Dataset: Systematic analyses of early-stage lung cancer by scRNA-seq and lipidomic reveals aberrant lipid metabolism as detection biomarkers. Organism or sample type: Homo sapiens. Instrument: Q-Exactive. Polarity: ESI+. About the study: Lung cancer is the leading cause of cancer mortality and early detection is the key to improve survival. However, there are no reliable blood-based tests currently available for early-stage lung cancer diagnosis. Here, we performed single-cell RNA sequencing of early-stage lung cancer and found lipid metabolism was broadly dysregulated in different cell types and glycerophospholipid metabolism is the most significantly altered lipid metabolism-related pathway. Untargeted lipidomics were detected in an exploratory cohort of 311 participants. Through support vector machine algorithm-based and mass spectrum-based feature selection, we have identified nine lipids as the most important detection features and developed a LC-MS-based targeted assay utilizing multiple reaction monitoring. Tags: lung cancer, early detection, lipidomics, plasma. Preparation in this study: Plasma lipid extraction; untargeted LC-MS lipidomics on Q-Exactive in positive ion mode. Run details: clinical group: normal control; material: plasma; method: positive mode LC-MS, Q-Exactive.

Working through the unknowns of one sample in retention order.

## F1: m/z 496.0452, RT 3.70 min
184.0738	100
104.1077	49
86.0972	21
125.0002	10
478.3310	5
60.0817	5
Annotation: Small ions: 104.1077 C5H14NO+, 86.0972 C5H12N+, 60.0817 C3H10N+. Formula: undetermined. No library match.

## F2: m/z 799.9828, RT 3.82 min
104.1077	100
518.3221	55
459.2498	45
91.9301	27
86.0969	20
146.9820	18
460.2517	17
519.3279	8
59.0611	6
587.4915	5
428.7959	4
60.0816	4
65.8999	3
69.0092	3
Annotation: Small ions: 104.1077 C5H14NO+, 86.0969 C5H12N+, 59.0611 C2H7N2+. Formula: undetermined. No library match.

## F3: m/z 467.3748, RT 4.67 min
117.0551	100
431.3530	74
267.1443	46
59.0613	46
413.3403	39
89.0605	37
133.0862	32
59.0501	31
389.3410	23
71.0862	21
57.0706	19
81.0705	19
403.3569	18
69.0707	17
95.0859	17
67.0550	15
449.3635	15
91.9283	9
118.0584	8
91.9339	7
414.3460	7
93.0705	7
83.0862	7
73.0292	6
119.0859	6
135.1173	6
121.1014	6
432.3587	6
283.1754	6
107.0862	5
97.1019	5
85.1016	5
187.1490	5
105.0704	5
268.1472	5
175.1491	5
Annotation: Ion formula probably C28H51O5+. This spectrum alone may not be enough to confirm it. Estimated probability 0.55.
Annotated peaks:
57.0706 C4H9+
59.0501 C3H7O+
67.0550 C5H7+
69.0707 C5H9+
71.0862 C5H11+
73.0292 C3H5O2+
81.0705 C6H9+
83.0862 C6H11+
85.1016 C6H13+
93.0705 C7H9+
95.0859 C7H11+
97.1019 C7H13+
105.0704 C8H9+
107.0862 C8H11+
117.0551 C5H9O3+
119.0859 C9H11+
121.1014 C9H13+
135.1173 C10H15+
175.1491 C13H19+
187.1490 C14H19+
389.3410 C26H45O2+
403.3569 C27H47O2+
431.3530 C28H47O3+
449.3635 C28H49O4+

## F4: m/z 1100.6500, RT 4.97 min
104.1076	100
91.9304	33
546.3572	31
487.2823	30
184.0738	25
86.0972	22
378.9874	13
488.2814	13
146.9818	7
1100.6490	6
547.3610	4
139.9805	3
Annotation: Small ions: 104.1076 C5H14NO+, 86.0972 C5H12N+. Formula: undetermined. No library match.

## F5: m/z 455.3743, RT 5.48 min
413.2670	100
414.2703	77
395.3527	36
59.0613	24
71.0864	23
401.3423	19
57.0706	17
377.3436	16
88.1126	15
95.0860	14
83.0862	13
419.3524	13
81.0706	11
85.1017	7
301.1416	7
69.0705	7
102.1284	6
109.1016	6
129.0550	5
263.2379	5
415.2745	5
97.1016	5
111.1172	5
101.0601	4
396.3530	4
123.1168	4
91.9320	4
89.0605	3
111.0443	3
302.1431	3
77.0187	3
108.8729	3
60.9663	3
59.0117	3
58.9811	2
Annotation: Neutral losses: 3 H2O to 401.3423. Small ions: 109.1016 C8H13+, 102.1284 C6H16N+, 97.1016 C7H13+, 95.0860 C7H11+, 88.1126 C5H14N+, 85.1017 C6H13+, 83.0862 C6H11+, 81.0706 C6H9+, 71.0864 C5H11+, 69.0705 C5H9+, 59.0613 C2H7N2+, 57.0706 C4H9+. Formula: undetermined. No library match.

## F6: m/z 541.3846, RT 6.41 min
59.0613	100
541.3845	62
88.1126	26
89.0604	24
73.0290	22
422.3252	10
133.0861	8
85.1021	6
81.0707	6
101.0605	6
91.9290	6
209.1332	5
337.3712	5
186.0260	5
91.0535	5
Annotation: Small ions: 89.0604 C4H9O2+, 88.1126 C5H14N+, 85.1021 C6H13+, 81.0707 C6H9+, 73.0290 C3H5O2+, 59.0613 C2H7N2+. Ranked ion formulas (unconfirmed): C29H53N2O7+, score 0.34. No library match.

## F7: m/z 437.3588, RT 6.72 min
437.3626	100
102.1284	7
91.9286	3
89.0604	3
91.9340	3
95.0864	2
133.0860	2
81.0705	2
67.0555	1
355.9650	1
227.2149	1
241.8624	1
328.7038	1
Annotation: Small ions: 102.1284 C6H16N+, 95.0864 C7H11+, 89.0604 C4H9O2+, 81.0705 C6H9+, 67.0555 C5H7+. Formula: undetermined. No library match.

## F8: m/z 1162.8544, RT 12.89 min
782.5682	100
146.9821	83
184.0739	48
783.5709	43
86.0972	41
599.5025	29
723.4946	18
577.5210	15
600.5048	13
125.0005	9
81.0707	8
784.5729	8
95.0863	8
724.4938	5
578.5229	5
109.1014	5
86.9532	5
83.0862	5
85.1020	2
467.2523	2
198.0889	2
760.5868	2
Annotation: Small ions: 109.1014 C8H13+, 95.0863 C7H11+, 86.0972 C5H12N+, 81.0707 C6H9+. Formula: undetermined. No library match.

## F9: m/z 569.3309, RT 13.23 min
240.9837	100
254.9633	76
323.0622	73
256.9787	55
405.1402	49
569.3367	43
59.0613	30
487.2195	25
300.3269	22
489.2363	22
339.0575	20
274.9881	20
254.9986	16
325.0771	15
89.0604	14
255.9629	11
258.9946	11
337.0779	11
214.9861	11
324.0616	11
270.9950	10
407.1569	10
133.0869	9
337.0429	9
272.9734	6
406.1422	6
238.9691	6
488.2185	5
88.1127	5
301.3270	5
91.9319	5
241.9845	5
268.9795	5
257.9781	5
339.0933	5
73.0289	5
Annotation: Small ions: 89.0604 C4H9O2+, 88.1127 C5H14N+, 59.0613 C2H7N2+. Formula: undetermined. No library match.

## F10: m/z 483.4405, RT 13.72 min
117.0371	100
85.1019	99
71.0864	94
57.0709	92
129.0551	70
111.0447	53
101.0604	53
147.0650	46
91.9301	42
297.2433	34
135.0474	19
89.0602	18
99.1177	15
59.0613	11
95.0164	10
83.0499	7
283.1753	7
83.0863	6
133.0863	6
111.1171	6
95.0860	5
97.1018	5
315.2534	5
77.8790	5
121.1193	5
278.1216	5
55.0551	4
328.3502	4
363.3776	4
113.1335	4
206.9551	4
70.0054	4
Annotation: Ion C30H59O4+, likely [M+H]+ of C30H58O4; structure open. Class: Fatty Acyls. Estimated probability 0.95.
Annotated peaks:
55.0551 C4H7+
57.0709 C4H9+
71.0864 C5H11+
83.0499 C5H7O+
83.0863 C6H11+
85.1019 C6H13+
95.0860 C7H11+
97.1018 C7H13+
99.1177 C7H15+
101.0604 C5H9O2+
111.0447 C6H7O2+
111.1171 C8H15+
129.0551 C6H9O3+
147.0650 C6H11O4+
297.2433 C18H33O3+
315.2534 C18H35O4+
Candidates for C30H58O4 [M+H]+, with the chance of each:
bis(10-methylundecyl) hexanedioate, CC(C)CCCCCCCCCOC(=O)CCCCC(=O)OCCCCCCCCCC(C)C: 24%
didodecyl hexanedioate, CCCCCCCCCCCCOC(=O)CCCCC(=O)OCCCCCCCCCCCC: 9%
bis(2-ethyldecyl) hexanedioate, CCCCCCCCC(CC)COC(=O)CCCCC(=O)OCC(CC)CCCCCCCC: 5%
bis(2-butyloctyl) hexanedioate, CCCCCCC(CCCC)COC(=O)CCCCC(=O)OCC(CCCC)CCCCCC: 4%
not listed: 58%

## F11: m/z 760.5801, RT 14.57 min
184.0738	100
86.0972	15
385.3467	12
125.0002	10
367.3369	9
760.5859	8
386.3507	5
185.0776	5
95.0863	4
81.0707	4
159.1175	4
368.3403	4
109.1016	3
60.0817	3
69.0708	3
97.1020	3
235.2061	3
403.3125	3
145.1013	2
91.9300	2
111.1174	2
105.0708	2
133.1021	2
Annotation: A weak lead: PC 34:2, C42H80NO8P, [M+H]+. What was isolated is the M+2 isotope of that ion. Estimated probability 0.53.

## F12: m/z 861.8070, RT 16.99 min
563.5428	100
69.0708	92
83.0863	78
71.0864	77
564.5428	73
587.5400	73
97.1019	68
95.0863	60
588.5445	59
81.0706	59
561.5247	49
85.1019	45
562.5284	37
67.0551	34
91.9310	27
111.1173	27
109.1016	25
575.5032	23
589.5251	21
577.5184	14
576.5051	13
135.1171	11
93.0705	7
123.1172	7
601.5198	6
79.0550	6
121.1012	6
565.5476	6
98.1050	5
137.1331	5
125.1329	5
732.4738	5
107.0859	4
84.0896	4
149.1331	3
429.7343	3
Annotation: Ion formula probably C55H106NO5+.

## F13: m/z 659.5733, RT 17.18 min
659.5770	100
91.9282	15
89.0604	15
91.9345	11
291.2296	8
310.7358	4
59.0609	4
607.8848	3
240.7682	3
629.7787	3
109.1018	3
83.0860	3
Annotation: The ion is C44H76NaO2+. Another ion of the same compound would help confirm this.

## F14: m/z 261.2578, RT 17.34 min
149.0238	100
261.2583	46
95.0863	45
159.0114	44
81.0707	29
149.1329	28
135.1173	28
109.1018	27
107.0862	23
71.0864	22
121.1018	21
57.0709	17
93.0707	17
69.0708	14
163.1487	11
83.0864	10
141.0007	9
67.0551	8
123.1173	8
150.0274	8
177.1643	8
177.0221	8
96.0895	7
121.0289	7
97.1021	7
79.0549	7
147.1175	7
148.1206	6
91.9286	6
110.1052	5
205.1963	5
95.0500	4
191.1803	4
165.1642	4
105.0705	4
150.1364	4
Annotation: Ion formula probably C19H33+. Estimated probability 0.76.
Annotated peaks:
57.0709 C4H9+
67.0551 C5H7+
69.0708 C5H9+
71.0864 C5H11+
79.0549 C6H7+
81.0707 C6H9+
83.0864 C6H11+
93.0707 C7H9+
95.0863 C7H11+
97.1021 C7H13+
105.0705 C8H9+
107.0862 C8H11+
109.1018 C8H13+
121.1018 C9H13+
123.1173 C9H15+
135.1173 C10H15+
147.1175 C11H15+
149.1329 C11H17+
163.1487 C12H19+
165.1642 C12H21+
177.1643 C13H21+
191.1803 C14H23+
205.1963 C15H25+
261.2583 C19H33+ (precursor)

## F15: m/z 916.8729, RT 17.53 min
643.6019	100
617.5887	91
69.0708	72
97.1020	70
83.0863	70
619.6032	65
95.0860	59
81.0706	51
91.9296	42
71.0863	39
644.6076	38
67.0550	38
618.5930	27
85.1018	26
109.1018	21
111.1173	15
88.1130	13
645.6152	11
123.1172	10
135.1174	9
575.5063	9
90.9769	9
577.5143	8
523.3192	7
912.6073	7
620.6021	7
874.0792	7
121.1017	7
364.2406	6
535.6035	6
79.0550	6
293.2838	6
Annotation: Ion formula probably C59H114NO5+.
Annotated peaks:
67.0550 C5H7+
69.0708 C5H9+
71.0863 C5H11+
79.0550 C6H7+
81.0706 C6H9+
83.0863 C6H11+
85.1018 C6H13+
95.0860 C7H11+
97.1020 C7H13+
109.1018 C8H13+
111.1173 C8H15+
121.1017 C9H13+
123.1172 C9H15+
135.1174 C10H15+
293.2838 C20H37O+
575.5063 C37H67O4+
617.5887 C41H77O3+
619.6032 C41H79O3+
620.6021 C40H78NO3+
643.6019 C43H79O3+
